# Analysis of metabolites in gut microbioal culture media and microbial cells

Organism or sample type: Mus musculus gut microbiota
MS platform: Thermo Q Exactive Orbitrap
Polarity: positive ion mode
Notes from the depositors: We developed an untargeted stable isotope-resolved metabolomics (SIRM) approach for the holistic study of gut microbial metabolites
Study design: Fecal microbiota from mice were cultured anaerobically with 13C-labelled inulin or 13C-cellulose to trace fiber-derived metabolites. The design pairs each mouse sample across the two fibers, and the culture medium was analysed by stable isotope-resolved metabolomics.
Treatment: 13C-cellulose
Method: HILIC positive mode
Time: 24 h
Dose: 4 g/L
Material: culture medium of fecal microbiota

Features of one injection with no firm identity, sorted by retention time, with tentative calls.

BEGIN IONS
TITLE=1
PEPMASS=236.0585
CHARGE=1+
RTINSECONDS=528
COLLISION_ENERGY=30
102.0827 100
74.0066 88 C2H4NS+
234.1994 65
190.0531 60 C7H12NO3S+
147.0303 40
188.0916 40 C8H14NO4+
236.0581 38 C8H14NO5S+ precursor
122.0271 38 C3H8NO2S+
218.0479 36 C8H12NO4S+
172.0424 32 C7H10NO2S+
END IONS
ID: Tentative composition C8H14NO5S+.

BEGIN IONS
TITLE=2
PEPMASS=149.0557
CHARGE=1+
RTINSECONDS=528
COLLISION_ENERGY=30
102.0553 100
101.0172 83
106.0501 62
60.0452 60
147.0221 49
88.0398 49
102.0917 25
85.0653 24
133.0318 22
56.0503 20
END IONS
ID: Precursor loses HNCO to 106.0501. By mass alone: 106.0501 C3H8NO3+, 102.0553 C4H8NO2+, 88.0398 C3H6NO2+. The spectrum may be mixed.

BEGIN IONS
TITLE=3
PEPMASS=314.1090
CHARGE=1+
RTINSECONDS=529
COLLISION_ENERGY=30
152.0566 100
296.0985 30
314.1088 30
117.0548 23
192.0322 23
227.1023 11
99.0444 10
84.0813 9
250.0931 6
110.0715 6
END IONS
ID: Precursor loses H2O to 296.0985, C6H10O5 to 152.0566. By mass alone: 117.0548 C5H9O3+, 110.0715 C5H8N3+, 99.0444 C5H7O2+, 84.0813 C5H10N+.

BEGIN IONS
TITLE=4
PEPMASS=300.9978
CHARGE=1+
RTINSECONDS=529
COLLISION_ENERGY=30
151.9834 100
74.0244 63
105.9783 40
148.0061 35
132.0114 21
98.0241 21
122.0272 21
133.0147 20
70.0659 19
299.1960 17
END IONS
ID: By mass alone: 98.0241 C4H4NO2+, 74.0244 C2H4NO2+, 70.0659 C4H8N+. Often a marker: 70.0659 (proline immonium); isomers are possible.

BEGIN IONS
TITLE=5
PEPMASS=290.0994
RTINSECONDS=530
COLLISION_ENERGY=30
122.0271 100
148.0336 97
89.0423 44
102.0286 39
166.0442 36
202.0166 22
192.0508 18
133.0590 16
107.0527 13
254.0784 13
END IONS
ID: Precursor loses 2 H2O to 254.0784.

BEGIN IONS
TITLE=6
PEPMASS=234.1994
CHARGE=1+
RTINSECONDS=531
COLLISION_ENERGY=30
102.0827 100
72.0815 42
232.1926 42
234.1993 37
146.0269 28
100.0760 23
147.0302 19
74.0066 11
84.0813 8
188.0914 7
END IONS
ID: By mass alone: 72.0815 C4H10N+. The spectrum may be mixed.

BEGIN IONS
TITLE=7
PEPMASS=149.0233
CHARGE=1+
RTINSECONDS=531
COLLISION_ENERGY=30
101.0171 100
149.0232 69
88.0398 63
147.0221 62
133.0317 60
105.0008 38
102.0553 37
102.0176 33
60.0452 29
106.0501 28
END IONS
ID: Tentative composition C8H5O3+. Possibly formed in the source. Some main peaks are unassigned, so the spectrum may be mixed. The spectrum may be mixed.

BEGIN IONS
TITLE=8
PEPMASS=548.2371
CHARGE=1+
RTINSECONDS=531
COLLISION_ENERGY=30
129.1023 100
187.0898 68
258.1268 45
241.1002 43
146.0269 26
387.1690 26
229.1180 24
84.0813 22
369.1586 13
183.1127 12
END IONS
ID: By mass alone: 129.1023 C6H13N2O+, 84.0813 C5H10N+. Often a marker: 84.0813 (lysine or pipecolate immonium); isomers are possible.
